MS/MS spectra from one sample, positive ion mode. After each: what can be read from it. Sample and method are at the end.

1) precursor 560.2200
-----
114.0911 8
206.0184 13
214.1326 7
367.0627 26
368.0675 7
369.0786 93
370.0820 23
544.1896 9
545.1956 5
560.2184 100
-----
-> C27H36NaO11+; most likely C27H36O11 as [M+Na]+. No structure assigned. What was isolated is the M+1 isotope of that ion. RT = 170 s

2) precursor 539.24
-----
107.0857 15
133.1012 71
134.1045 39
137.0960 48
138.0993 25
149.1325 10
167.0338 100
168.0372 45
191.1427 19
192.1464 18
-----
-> Ion formula probably C27H37O11+. What was isolated is the M+2 isotope of that ion. RT = 170 s

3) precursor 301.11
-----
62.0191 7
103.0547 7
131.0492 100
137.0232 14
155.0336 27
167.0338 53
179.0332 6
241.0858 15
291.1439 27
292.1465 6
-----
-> Fragments with one fitting formula: 137.0232 C7H5O3+, 103.0547 C8H7+. RT = 170 s

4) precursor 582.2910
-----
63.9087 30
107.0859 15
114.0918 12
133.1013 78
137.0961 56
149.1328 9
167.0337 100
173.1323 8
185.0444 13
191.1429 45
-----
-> Fragments with one fitting formula: 173.1323 C13H17+, 149.1328 C11H17+, 137.0961 C9H13O+, 133.1013 C10H13+, 114.0918 C6H12NO+, 107.0859 C8H11+. RT = 170 s

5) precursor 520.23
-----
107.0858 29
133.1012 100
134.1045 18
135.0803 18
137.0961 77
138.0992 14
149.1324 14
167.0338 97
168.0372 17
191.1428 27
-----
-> Fragments with one fitting formula: 149.1324 C11H17+, 137.0961 C9H13O+, 135.0803 C9H11O+, 133.1012 C10H13+, 107.0858 C8H11+. RT = 170 s

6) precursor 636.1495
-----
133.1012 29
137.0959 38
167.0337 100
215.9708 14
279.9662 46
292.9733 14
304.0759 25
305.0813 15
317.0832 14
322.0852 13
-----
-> Fragments with one fitting formula: 137.0959 C9H13O+, 133.1012 C10H13+. RT = 170 s

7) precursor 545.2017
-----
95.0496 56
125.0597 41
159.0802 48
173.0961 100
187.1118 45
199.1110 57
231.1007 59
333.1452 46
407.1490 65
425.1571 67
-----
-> Fragments with one fitting formula: 159.0802 C11H11O+, 125.0597 C7H9O2+, 95.0496 C6H7O+. RT = 171 s

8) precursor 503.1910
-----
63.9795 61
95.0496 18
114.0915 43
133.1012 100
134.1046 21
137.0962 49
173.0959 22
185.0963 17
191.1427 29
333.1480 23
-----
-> Fragments with one fitting formula: 137.0962 C9H13O+, 133.1012 C10H13+, 114.0915 C6H12NO+, 95.0496 C6H7O+. RT = 171 s

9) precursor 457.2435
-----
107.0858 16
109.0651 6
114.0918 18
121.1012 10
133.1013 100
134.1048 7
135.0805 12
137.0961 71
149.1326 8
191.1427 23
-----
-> Fragments with one fitting formula: 149.1326 C11H17+, 137.0961 C9H13O+, 135.0805 C9H11O+, 133.1013 C10H13+, 114.0918 C6H12NO+, 109.0651 C7H9O+, 107.0858 C8H11+. RT = 172 s

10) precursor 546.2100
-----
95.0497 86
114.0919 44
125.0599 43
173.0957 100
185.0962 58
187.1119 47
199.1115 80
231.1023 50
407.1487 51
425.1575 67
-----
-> Fragments with one fitting formula: 125.0599 C7H9O2+, 114.0919 C6H12NO+, 95.0497 C6H7O+. RT = 172 s

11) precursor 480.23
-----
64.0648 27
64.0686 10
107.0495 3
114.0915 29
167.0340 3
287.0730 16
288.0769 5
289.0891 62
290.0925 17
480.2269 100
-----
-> Ion formula probably C23H36NaO9+. What was isolated is the M+1 isotope of that ion. RT = 172 s

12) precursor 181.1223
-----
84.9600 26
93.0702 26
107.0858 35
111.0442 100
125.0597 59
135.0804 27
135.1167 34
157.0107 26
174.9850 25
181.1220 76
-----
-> Fragments with one fitting formula: 135.1167 C10H15+, 135.0804 C9H11O+, 125.0597 C7H9O2+, 111.0442 C6H7O2+, 107.0858 C8H11+, 93.0702 C7H9+. RT = 174 s

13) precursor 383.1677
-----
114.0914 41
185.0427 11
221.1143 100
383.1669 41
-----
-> Fragments with one fitting formula: 114.0914 C6H12NO+. RT = 174 s

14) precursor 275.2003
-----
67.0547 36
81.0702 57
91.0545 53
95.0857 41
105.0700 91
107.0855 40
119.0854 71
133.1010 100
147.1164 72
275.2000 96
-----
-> Fragments with one fitting formula: 133.1010 C10H13+, 119.0854 C9H11+, 107.0855 C8H11+, 105.0700 C8H9+, 95.0857 C7H11+, 91.0545 C7H7+, 81.0702 C6H9+, 67.0547 C5H7+. RT = 175 s

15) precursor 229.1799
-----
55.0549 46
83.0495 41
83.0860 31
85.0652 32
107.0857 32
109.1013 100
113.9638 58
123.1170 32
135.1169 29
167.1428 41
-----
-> Fragments with one fitting formula: 123.1170 C9H15+, 109.1013 C8H13+, 85.0652 C5H9O+, 83.0860 C6H11+, 83.0495 C5H7O+. RT = 176 s

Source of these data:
Organism: Euphorbiaceae
Acquired on: Q-Exactive Plus
Study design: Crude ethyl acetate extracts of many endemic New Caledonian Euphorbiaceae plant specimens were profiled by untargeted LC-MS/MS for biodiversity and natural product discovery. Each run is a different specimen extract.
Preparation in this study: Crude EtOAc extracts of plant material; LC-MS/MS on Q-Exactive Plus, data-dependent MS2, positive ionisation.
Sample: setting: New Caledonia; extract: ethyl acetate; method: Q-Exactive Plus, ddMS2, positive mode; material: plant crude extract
Project: New Caledonian Euphorbiaceae part2
Repository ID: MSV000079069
